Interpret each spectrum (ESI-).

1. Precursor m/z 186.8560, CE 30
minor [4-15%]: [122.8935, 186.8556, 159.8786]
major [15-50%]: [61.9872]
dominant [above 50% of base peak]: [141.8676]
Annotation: Reads as inorganic or metal-containing ion. (p = 0.80) The spectrum may be mixed. Retention time: 2.2 min.

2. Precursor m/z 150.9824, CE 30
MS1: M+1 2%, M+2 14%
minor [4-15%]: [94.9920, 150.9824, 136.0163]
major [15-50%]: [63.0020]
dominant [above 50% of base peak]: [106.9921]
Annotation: Neutral losses: CO2 to 106.9921. Ion formula probably C2H3N2O4S-. (p = 0.64). Retention time: 2.2 min.

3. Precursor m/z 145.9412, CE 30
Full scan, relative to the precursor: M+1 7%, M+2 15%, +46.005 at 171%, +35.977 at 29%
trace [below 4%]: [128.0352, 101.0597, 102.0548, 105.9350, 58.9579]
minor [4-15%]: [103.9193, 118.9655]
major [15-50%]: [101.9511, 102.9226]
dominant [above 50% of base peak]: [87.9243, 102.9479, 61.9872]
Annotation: Reads as inorganic or metal-containing ion. (p = 0.80). Retention time: 2.1 min.

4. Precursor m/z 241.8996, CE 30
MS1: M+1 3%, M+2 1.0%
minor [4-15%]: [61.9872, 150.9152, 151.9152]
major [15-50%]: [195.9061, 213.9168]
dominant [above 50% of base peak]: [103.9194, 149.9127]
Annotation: Reads as inorganic or metal-containing ion. (p = 0.80). Retention time: 2.2 min.

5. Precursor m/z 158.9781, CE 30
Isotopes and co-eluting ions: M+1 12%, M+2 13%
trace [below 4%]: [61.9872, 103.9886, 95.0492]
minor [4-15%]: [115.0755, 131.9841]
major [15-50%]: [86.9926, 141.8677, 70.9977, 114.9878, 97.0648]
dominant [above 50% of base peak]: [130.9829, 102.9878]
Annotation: Likely magnesium adduct ion: MgC3H3O6-. This scan alone may not settle the call. (p = 0.84). Retention time: 2.2 min.

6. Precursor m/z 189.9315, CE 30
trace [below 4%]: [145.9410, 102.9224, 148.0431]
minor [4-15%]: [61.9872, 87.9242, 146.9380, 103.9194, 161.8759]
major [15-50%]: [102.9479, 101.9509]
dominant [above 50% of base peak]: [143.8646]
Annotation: Reads as inorganic or metal-containing ion. (p = 0.80) The spectrum may be mixed. Retention time: 2.2 min.

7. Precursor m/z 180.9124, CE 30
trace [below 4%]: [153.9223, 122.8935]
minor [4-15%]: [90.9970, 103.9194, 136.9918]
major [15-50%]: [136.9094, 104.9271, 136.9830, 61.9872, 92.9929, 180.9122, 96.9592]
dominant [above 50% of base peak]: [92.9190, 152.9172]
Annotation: Reads as inorganic or metal-containing ion. (p = 0.80) The spectrum may be mixed. Retention time: 2.2 min.

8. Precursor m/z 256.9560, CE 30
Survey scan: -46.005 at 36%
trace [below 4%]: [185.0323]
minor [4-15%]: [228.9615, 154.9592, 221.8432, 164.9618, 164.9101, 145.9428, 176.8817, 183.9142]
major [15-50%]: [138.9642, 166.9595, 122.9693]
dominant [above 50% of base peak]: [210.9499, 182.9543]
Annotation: Reads as inorganic or metal-containing ion. (p = 0.80). Retention time: 2.1 min.

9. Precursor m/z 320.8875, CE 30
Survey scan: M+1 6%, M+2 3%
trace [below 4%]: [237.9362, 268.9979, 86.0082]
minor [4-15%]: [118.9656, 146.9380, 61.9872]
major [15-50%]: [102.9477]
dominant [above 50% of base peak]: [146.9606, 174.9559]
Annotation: Reads as inorganic or metal-containing ion. (p = 0.80). Retention time: 2.2 min.

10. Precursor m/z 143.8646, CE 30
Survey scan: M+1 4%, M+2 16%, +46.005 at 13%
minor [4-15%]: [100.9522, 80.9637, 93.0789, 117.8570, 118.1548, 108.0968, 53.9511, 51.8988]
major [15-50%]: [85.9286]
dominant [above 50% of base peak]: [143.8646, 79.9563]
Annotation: Reads as inorganic or metal-containing ion. (p = 0.80). Retention time: 2.2 min.

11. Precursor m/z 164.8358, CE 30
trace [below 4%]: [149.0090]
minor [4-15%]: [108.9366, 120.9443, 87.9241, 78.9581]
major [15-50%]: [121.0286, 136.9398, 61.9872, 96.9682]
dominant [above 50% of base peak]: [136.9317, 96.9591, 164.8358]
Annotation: Reads as inorganic or metal-containing ion. (p = 0.80) The spectrum may be mixed. Retention time: 2.2 min.

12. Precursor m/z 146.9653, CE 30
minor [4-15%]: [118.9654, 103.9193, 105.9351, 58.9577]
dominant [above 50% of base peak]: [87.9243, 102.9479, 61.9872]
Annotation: Reads as inorganic or metal-containing ion. (p = 0.80) The spectrum may be mixed. Retention time: 2.2 min.

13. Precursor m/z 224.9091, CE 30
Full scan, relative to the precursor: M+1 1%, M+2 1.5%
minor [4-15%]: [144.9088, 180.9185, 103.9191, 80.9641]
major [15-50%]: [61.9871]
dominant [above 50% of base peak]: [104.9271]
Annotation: Reads as inorganic or metal-containing ion. (p = 0.80). Retention time: 2.2 min.

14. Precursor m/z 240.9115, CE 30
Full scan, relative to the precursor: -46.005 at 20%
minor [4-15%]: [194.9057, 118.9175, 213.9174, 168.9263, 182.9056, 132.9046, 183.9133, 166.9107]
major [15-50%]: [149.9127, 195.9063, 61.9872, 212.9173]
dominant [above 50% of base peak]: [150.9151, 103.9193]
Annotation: Reads as inorganic or metal-containing ion. (p = 0.80). Retention time: 2.2 min.

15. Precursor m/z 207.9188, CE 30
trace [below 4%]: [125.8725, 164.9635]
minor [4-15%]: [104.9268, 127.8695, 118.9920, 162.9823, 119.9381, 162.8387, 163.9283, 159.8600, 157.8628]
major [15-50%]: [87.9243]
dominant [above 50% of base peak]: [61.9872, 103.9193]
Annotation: Reads as inorganic or metal-containing ion. (p = 0.80) The spectrum may be mixed. Retention time: 2.2 min.

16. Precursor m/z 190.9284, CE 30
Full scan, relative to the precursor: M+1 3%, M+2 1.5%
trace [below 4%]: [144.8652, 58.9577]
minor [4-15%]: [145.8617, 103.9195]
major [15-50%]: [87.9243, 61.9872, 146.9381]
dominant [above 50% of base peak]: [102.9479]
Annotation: Reads as inorganic or metal-containing ion. (p = 0.80). Retention time: 2.2 min.

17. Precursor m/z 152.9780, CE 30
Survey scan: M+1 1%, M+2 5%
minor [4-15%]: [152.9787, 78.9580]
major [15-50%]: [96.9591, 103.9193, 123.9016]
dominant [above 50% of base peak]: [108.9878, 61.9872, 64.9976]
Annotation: Reads as inorganic or metal-containing ion. (p = 0.80). Retention time: 2.2 min.

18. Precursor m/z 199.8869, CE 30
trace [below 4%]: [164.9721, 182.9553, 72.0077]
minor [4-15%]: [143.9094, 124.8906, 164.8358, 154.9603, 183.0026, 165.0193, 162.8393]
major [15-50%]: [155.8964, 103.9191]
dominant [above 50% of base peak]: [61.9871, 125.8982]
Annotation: Reads as inorganic or metal-containing ion. (p = 0.80). Retention time: 2.2 min.

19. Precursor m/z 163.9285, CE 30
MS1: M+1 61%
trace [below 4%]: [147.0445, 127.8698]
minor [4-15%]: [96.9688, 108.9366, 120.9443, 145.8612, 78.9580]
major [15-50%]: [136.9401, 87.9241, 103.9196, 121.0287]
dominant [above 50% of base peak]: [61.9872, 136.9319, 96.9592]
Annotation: Reads as inorganic or metal-containing ion. (p = 0.80). Retention time: 2.2 min.

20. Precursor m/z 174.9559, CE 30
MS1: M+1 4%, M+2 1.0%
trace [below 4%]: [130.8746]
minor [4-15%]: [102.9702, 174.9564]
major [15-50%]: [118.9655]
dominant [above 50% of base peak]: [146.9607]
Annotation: Reads as inorganic or metal-containing ion. (p = 0.80). Retention time: 2.2 min.

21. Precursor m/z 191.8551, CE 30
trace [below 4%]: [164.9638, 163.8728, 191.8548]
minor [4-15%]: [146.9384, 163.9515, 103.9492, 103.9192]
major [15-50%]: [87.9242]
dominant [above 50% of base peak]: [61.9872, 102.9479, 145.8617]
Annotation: Reads as inorganic or metal-containing ion. (p = 0.80) The spectrum may be mixed. Retention time: 2.2 min.

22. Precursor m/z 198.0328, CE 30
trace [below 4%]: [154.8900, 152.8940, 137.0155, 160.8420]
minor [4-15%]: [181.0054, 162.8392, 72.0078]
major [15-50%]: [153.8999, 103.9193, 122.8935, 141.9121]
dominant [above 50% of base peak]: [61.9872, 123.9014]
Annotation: Ion formula C9H9ClNO2-; adduct and structure open. Much of the strong signal is not assigned to this ion. The spectrum may be mixed. Retention time: 2.2 min.

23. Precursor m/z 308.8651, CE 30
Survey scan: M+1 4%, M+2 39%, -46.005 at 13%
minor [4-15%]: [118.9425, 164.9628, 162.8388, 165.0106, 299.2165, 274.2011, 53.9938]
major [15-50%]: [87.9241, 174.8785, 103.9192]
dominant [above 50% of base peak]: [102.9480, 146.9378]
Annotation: Reads as inorganic or metal-containing ion. (p = 0.80). Retention time: 2.2 min.

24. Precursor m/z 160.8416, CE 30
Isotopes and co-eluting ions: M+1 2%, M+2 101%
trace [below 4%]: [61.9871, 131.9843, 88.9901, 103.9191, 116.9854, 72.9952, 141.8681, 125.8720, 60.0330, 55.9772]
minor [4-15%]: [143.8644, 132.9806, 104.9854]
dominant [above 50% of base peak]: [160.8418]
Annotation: Reads as inorganic or metal-containing ion. (p = 0.80). Retention time: 2.2 min.

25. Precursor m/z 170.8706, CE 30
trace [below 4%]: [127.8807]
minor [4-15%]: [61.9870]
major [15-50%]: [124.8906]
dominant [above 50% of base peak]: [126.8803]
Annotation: Reads as inorganic or metal-containing ion. (p = 0.80) The spectrum may be mixed. Retention time: 2.2 min.

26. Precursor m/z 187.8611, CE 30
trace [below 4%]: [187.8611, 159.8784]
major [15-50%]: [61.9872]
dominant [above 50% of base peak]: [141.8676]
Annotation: Reads as inorganic or metal-containing ion. (p = 0.80). Retention time: 2.2 min.

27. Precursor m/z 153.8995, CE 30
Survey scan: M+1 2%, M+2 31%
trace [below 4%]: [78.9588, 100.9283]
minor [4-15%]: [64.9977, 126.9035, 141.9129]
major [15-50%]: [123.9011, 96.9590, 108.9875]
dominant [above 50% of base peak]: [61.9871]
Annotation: Reads as inorganic or metal-containing ion. (p = 0.80). Retention time: 2.2 min.

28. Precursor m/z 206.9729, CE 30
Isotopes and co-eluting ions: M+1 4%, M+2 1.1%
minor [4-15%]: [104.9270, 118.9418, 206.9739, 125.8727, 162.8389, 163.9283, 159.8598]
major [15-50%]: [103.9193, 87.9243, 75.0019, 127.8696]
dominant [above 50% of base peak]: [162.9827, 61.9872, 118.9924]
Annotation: Reads as inorganic or metal-containing ion. (p = 0.80). Retention time: 2.1 min.

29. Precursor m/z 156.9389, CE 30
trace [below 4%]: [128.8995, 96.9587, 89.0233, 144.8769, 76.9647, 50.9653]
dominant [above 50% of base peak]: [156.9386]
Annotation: Reads as inorganic or metal-containing ion. (p = 0.80). Retention time: 2.1 min.

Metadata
Organism: Homo sapiens
MS platform: Thermo Q Exactive Orbitrap
Sample metadata: strain: T24 bladder cancer cell line; method: negative mode, reversed phase; time: 24 h; material: cultured cells; sample source: T24 cells; treatment: Hypoxia plus glucose restriction
Dataset: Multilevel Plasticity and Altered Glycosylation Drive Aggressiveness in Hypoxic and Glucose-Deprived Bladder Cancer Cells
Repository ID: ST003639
